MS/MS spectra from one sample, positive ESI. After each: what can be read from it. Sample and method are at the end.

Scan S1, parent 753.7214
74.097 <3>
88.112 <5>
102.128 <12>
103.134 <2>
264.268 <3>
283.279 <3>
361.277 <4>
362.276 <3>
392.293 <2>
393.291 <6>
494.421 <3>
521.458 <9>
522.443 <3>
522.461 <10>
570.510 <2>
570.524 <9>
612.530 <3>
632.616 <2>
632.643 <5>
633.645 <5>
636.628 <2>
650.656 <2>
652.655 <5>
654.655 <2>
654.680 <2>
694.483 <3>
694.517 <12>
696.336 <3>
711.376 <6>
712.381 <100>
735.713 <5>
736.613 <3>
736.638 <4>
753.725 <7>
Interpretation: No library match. No formula scored well. Low-mass fragments fit 102.128 C6H16N+, 88.112 C5H14N+. RT 8.9 min.

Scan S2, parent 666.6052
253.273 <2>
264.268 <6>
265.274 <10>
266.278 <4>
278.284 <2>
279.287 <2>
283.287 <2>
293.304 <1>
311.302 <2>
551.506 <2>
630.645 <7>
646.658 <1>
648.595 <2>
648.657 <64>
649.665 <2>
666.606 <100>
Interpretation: Ion formula probably C41H80NO5+. This ion alone may not settle the call. RT 9.1 min.

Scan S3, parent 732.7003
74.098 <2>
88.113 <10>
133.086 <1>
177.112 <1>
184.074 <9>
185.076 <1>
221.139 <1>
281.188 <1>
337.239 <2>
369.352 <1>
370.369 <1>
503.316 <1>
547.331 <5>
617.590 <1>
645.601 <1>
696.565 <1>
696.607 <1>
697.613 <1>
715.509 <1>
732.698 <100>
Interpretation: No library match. No formula scored well. Low-mass fragments fit 133.086 C6H13O3+, 88.113 C5H14N+. RT 9.2 min.

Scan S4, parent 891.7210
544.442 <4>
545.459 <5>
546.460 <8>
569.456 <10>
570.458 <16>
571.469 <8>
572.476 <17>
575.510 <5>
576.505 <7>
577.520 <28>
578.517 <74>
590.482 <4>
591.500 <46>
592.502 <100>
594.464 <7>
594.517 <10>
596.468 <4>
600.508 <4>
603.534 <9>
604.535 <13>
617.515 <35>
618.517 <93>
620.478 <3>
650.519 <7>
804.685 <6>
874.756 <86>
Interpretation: Composition C57H96NO6+; not identified further. The selected precursor is its M+1 isotope peak. RT 9.5 min.

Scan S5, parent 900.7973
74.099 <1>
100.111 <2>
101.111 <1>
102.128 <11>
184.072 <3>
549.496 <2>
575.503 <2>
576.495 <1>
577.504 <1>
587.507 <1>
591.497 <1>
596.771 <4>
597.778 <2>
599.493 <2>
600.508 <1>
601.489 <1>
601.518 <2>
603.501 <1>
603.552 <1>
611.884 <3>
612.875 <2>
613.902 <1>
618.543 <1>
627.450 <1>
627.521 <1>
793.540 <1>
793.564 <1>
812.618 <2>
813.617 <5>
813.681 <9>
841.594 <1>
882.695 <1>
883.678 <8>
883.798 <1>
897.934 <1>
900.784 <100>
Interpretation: Ion formula probably C57H106NO6+. RT 9.7 min.

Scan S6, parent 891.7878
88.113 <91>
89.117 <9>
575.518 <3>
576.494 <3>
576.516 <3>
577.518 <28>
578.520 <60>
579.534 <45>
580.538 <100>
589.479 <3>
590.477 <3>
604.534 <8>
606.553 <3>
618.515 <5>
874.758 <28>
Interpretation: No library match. No formula scored well. Losses from the precursor: NH3 to 874.758. Low-mass fragments fit 88.113 C5H14N+. RT 10.1 min.

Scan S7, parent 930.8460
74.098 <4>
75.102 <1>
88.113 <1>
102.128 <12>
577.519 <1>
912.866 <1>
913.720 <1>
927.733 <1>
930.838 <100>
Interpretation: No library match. No formula scored well. Low-mass fragments fit 102.128 C6H16N+, 88.113 C5H14N+. RT 10.2 min.

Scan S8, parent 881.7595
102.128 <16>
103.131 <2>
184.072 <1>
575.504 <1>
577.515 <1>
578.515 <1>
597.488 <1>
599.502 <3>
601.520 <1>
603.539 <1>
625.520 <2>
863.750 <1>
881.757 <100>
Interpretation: Composition C57H101O6+; not identified further. This ion alone may not settle the call. RT 10.3 min.

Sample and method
Source: Homo sapiens
Study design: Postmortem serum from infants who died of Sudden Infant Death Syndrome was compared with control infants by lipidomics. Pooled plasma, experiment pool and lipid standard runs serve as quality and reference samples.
Material: postmortem serum
Clinical group: Sudden Infant Death Syndrome
Method: positive mode
Project: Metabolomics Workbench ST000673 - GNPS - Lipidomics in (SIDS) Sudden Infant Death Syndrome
